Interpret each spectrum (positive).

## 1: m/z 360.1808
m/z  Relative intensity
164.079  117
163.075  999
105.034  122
Tentatively Di(propylene glycol) dibenzoate, CC(COCC(C)OC(=O)c1ccccc1)OC(=O)c1ccccc1 (C20H22O5, [M+NH4]+). Likely class: Benzene and substituted derivatives. Estimated probability 0.63. tR 369 s.
Structure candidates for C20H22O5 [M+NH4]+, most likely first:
  0.63 Di(propylene glycol) dibenzoate, CC(COCC(C)OC(=O)c1ccccc1)OC(=O)c1ccccc1
  0.14 2-(2-benzoyloxypropoxy)propyl benzoate, CC(COC(=O)c1ccccc1)OCC(C)OC(=O)c1ccccc1
  0.06 2-(1-benzoyloxypropan-2-yloxy)propyl benzoate, CC(COC(=O)c1ccccc1)OC(C)COC(=O)c1ccccc1
  0.04 3-(3-benzoyloxypropoxy)propyl benzoate, O=C(OCCCOCCCOC(=O)c1ccccc1)c1ccccc1
  0.13 something else
Annotated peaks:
  105.034 C7H5O+
  163.075 C10H11O2+

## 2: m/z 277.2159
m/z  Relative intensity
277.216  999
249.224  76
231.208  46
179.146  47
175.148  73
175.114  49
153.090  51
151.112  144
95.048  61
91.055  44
Ion formula C18H29O2+; adduct and structure open. tR 369 s.

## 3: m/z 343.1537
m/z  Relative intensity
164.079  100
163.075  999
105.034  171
Tentatively Di(propylene glycol) dibenzoate, CC(COCC(C)OC(=O)c1ccccc1)OC(=O)c1ccccc1 (C20H22O5, [M+H]+). Likely class: Benzene and substituted derivatives. Estimated probability 0.61. tR 370 s.
Structure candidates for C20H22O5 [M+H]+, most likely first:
  0.61 Di(propylene glycol) dibenzoate, CC(COCC(C)OC(=O)c1ccccc1)OC(=O)c1ccccc1
  0.11 2-(2-benzoyloxypropoxy)propyl benzoate, CC(COC(=O)c1ccccc1)OCC(C)OC(=O)c1ccccc1
  0.10 3-(3-benzoyloxypropoxy)propyl benzoate, O=C(OCCCOCCCOC(=O)c1ccccc1)c1ccccc1
  0.09 2-(1-benzoyloxypropan-2-yloxy)propyl benzoate, CC(COC(=O)c1ccccc1)OC(C)COC(=O)c1ccccc1
  0.09 something else
Annotated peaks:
  105.034 C7H5O+
  163.075 C10H11O2+

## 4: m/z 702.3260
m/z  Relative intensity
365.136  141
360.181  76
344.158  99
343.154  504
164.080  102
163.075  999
Tentatively Di(propylene glycol) dibenzoate, CC(COCC(C)OC(=O)c1ccccc1)OC(=O)c1ccccc1 or a related isomer (C20H22O5, [2M+NH4]+). Another ion of the same compound would help confirm this. Estimated probability 0.66. tR 370 s.
Annotated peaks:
  163.075 C10H11O2+
  343.154 C20H23O5+
  360.181 C20H26NO5+
  365.136 C22H21O5+

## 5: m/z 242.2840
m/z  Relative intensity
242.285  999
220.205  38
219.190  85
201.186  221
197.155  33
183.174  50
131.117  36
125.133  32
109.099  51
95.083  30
Best ion formula, uncertain: C16H36N+. tR 371 s.

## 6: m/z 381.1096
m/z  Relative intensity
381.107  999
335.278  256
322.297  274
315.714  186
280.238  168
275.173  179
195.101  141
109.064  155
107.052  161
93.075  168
Best ion formula, uncertain: C20H22KO5+. Another ion of the same compound would help confirm this. Much of the strong signal is not assigned to this ion. tR 372 s.

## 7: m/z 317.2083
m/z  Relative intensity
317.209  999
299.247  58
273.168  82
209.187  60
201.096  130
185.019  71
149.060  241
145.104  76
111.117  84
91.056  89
Best ion formula, uncertain: C18H30NaO3+. A better scan would help confirm this. tR 372 s.

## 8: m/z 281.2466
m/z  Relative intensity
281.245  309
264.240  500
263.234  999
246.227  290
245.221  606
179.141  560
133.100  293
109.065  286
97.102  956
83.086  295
Ion formula C18H33O2+; adduct and structure open. Much of the strong signal is not assigned to this ion. tR 373 s.

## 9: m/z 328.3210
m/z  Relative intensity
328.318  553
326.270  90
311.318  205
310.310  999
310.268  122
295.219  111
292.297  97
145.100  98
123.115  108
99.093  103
C20H42NO2+; most likely C20H41NO2 as [M+H]+. No structure assigned. Estimated probability 0.80. tR 373 s.
Annotated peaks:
  292.297 C20H38N+ (2 H2O lost)
  310.310 C20H40NO+ (H2O lost)
  328.318 precursor

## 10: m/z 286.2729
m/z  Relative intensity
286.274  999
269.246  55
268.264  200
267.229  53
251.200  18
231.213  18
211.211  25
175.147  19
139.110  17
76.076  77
C17H36NO2+; most likely C17H35NO2 as [M+H]+. No structure assigned. Estimated probability 0.76. tR 374 s.
Annotated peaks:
  76.076 C3H10NO+
  268.264 C17H34NO+ (H2O lost)
  269.246 C17H33O2+ (NH3 lost)
  286.274 precursor

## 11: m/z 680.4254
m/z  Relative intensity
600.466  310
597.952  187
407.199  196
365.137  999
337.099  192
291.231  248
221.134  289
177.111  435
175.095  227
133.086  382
Best ion formula, uncertain: C30H66NO13S+. Another ion of the same compound would help confirm this. tR 375 s.

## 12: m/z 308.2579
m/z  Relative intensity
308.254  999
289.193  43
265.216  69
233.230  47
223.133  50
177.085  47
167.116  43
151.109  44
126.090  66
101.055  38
Ion formula C17H35NNaO2+; adduct and structure open. Another ion of the same compound would help confirm this. tR 376 s.

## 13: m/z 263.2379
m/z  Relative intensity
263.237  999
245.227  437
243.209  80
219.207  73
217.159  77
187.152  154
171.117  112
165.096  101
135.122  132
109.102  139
C18H31O+; most likely C18H30O as [M+H]+. No structure assigned. tR 376 s.

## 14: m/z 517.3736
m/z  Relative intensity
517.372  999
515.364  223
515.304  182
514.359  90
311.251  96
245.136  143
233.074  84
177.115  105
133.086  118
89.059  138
Small ions: 89.059 C4H9O2+. Often a marker: 89.059 (polyethylene glycol unit); isomers are possible. tR 376 s.

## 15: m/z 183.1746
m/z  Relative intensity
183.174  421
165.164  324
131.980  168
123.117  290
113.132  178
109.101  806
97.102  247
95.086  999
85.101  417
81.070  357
Tentatively Dodecanoic acid, CCCCCCCCCCCC(=O)O or a related isomer (C12H24O2, [M+H-H2O]+). Estimated probability 0.61. tR 377 s.
Structure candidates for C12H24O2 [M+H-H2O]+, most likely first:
  0.61 Dodecanoic acid, CCCCCCCCCCCC(=O)O
  0.39 something else
Annotated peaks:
  81.070 C6H9+
  85.101 C6H13+ (C6H10O lost)
  95.086 C7H11+ (C5H12O lost)
  109.101 C8H13+ (C4H10O lost)
  113.132 C8H17+ (C4H6O lost)
  123.117 C9H15+ (C3H8O lost)
  165.164 C12H21+ (H2O lost)
  183.174 precursor

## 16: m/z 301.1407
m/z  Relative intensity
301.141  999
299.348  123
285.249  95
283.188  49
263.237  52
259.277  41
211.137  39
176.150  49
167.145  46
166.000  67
Best ion formula, uncertain: C16H22NaO4+. A better scan would help confirm this. tR 377 s.

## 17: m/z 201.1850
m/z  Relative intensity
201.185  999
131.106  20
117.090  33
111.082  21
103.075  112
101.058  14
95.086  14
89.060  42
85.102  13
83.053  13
C12H25O2+; most likely C12H24O2 as [M+H]+. No structure assigned. Likely class: Fatty Acyls. Estimated probability 0.93. tR 378 s.
Structure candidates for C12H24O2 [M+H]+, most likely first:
  0.30 Dodecanoic acid, CCCCCCCCCCCC(=O)O
  0.70 something else
Annotated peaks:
  85.102 C6H13+
  95.086 C7H11+
  101.058 C5H9O2+
  103.075 C5H11O2+ (C7H14 lost)
  117.090 C6H13O2+ (C6H12 lost)
  131.106 C7H15O2+ (C5H10 lost)
  201.185 precursor

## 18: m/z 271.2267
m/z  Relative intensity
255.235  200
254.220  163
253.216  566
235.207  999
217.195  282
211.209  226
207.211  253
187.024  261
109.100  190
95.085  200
C16H31O3+; most likely C16H30O3 as [M+H]+. No structure assigned. Estimated probability 0.76. tR 379 s.
Annotated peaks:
  95.085 C7H11+
  109.100 C8H13+
  207.211 C15H27+ (CH2O2 + H2O lost)
  217.195 C16H25+ (3 H2O lost)
  235.207 C16H27O+ (2 H2O lost)
  253.216 C16H29O2+ (H2O lost)

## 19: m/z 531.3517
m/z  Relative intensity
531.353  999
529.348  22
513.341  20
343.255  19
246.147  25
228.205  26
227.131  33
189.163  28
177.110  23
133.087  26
Best ion formula, uncertain: C26H52NaO9+. Another ion of the same compound would help confirm this. tR 380 s.

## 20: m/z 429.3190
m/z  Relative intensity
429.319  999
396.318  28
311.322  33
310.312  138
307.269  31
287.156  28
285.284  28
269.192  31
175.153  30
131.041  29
Best ion formula, uncertain: C22H46NaO6+. Another ion of the same compound would help confirm this. tR 382 s.

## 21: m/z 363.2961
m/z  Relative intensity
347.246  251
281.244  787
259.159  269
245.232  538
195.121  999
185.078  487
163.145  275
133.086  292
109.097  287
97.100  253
Small ions: 97.100 C7H13+. tR 382 s.

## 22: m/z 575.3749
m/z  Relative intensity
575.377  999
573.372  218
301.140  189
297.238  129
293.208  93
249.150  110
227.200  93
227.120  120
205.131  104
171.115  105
Ion formula C28H56NaO10+; adduct and structure open. Another ion of the same compound would help confirm this. tR 382 s.

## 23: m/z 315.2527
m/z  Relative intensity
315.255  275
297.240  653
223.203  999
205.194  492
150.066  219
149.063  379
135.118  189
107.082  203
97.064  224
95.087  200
A weak lead: MG 15:1, C18H34O4, [M+H]+. Estimated probability 0.58. tR 384 s.
Annotated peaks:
  97.064 C6H9O+
  205.194 C15H25+
  223.203 C15H27O+ (C3H8O3 lost)
  297.240 C18H33O3+ (H2O lost)
  315.255 precursor

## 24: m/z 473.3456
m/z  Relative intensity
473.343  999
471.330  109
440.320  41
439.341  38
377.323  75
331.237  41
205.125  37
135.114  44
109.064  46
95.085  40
Best ion formula, uncertain: C26H49O7+. A better scan would help confirm this. tR 384 s.

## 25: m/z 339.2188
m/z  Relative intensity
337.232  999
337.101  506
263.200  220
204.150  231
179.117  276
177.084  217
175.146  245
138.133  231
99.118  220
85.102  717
Best ion formula, uncertain: C16H35O5S+. A better scan would help confirm this. Much of the strong signal is not assigned to this ion. tR 384 s.

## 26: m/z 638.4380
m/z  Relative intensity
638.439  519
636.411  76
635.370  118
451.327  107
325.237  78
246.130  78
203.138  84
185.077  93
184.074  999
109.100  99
A weak lead: PS O-26:0, C32H64NO9P, [M+H]+. Estimated probability 0.61. tR 385 s.
Annotated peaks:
  109.100 C8H13+
  325.237 C19H33O4+
  638.439 precursor

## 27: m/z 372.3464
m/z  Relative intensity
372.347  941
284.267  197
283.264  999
Tentatively 2-hexadecanoyloxyethyl-(2-hydroxyethyl)-dimethylazanium, CCCCCCCCCCCCCCCC(=O)OCC[N+](C)(C)CCO or a related isomer (C22H46NO3, [M]+). Likely class: Organonitrogen compounds. Estimated probability 0.63. tR 387 s.
Structure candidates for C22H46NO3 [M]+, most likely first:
  0.63 2-hexadecanoyloxyethyl-(2-hydroxyethyl)-dimethylazanium, CCCCCCCCCCCCCCCC(=O)OCC[N+](C)(C)CCO
  0.37 something else
Annotated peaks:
  283.264 C18H35O2+ (C4H11NO lost)
  372.347 precursor

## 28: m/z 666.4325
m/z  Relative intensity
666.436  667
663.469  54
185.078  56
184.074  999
Likely the lipid PC 25:1;O2 (C33H64NO10P, [M+H]+). Estimated probability 0.79. tR 387 s.
Annotated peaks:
  184.074 C5H15NO4P+
  666.436 precursor

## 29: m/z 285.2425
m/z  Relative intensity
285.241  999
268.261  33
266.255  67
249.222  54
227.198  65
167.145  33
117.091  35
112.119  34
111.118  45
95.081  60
Ion formula C17H33O3+; adduct and structure open. A better scan would help confirm this. tR 387 s.

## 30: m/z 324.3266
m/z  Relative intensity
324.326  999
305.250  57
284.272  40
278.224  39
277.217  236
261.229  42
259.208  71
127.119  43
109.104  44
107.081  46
Best ion formula, uncertain: C21H42NO+. A better scan would help confirm this. tR 388 s.

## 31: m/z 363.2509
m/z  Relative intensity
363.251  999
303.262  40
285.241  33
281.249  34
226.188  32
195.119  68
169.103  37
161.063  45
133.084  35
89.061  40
Best ion formula, uncertain: C20H36NaO4+. A better scan would help confirm this. tR 389 s.

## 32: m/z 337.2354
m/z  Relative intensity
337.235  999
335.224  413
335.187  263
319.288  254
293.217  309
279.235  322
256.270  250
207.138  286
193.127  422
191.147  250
Best ion formula, uncertain: C20H33O4+. A better scan would help confirm this. tR 389 s.

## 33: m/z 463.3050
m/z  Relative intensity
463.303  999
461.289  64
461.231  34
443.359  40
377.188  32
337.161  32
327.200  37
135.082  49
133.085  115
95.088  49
Best ion formula, uncertain: C27H43O6+. tR 390 s.

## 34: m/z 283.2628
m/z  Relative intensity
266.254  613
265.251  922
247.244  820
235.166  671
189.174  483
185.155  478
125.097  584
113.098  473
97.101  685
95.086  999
Mass differences fit H2O to 265.251. Small ions: 97.101 C7H13+, 95.086 C7H11+. tR 391 s.

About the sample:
Source: Homo sapiens
Acquired on: maXis
Preparation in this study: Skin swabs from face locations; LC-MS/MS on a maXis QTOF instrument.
This injection: time: day 1, 8 hours after first use; treatment: Colgate facial cleanser; material: facial skin swab
Project: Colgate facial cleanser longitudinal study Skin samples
